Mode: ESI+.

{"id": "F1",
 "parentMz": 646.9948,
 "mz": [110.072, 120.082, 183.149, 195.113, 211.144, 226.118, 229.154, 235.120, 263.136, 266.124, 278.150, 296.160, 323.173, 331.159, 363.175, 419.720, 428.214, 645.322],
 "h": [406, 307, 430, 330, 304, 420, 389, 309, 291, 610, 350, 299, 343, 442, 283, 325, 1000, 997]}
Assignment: Unknown. Retention 254 s.

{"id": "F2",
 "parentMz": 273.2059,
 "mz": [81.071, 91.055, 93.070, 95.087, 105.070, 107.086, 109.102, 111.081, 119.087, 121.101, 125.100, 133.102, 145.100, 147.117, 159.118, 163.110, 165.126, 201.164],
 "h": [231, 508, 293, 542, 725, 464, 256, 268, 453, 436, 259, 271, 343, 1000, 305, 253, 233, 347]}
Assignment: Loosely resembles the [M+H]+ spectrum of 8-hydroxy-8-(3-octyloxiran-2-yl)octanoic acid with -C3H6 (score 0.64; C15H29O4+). Ranked ion formulas (unconfirmed): C15H29O4+ (84% of fragment height). Top candidate: [M+H]+ of C15H28O4. Assuming C15H29O4+: peaks explained: 201.164 C15H21+, 159.118 C12H15+, 147.117 C11H15+, 145.100 C11H13+, 133.102 C10H13+, 121.101 C9H13+, 119.087 C9H11+, 111.081 C7H11O+, 109.102 C8H13+, 107.086 C8H11+, 105.070 C8H9+, 95.087 C7H11+, 93.070 C7H9+, 91.055 C7H7+, 81.071 C6H9+. Retention 277 s.

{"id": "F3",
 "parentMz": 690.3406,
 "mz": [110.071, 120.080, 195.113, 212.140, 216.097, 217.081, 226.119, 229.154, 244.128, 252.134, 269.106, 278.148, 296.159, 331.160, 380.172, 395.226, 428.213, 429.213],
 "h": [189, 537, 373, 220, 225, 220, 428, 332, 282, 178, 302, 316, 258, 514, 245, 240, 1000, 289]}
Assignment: Not annotated. Retention 254 s.

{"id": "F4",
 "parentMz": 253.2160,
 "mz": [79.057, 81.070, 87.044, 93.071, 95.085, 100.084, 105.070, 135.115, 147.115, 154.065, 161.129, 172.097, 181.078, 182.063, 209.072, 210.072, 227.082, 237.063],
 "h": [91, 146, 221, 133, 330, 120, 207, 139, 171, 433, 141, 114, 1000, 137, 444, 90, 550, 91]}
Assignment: Tentative composition C16H29O2+. This scan alone may not settle the call. Much of the strong signal is not assigned to this ion. Retention 288 s.

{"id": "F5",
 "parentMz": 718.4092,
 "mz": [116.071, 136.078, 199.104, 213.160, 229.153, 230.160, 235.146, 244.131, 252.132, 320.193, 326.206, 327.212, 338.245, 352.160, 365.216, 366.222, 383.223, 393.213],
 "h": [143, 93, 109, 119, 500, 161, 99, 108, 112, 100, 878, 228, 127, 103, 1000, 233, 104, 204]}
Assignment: Small ions: 116.071 C5H10NO2+. Retention 291 s.

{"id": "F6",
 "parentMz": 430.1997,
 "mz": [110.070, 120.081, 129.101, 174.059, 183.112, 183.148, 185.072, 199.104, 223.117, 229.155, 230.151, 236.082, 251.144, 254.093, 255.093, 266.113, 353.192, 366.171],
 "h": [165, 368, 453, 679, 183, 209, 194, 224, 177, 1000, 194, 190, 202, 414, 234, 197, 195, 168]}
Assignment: Tentative composition C19H32N3O6S+. This scan alone may not settle the call. Retention 256 s.
Assigned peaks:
- 110.070 C5H8N3+
- 120.081 C8H10N+
- 129.101 C6H13N2O+
- 174.059 C7H12NO2S+
- 183.112 C9H15N2O2+
- 183.148 C10H19N2O+
- 229.155 C11H21N2O3+
- 236.082 C14H10N3O+
- 266.113 C12H16N3O4+

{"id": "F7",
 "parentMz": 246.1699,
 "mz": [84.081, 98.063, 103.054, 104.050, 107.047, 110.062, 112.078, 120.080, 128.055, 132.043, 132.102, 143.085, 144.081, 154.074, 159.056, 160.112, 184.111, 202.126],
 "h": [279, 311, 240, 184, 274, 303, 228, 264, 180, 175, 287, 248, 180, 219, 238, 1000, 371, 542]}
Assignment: Small ions: 84.081 C5H10N+. Possible markers: 84.081 (lysine or pipecolate immonium). Retention 267 s.

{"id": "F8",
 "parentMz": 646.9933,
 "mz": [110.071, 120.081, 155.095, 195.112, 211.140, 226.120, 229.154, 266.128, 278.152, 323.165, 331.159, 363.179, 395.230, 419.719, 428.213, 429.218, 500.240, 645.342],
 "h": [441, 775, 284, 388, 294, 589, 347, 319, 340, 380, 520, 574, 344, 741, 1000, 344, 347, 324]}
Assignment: Small ions: 120.081 C8H10N+. Possible markers: 120.081 (phenylalanine immonium). Retention 288 s.

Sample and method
Source given for the study: environmental samples
Instrument: maXis
Preparation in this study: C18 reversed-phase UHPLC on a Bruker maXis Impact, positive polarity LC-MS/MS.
Material: bacterial isolate
Setting: cave
Project: Cave Bacteria Metabolic Profiling
MassIVE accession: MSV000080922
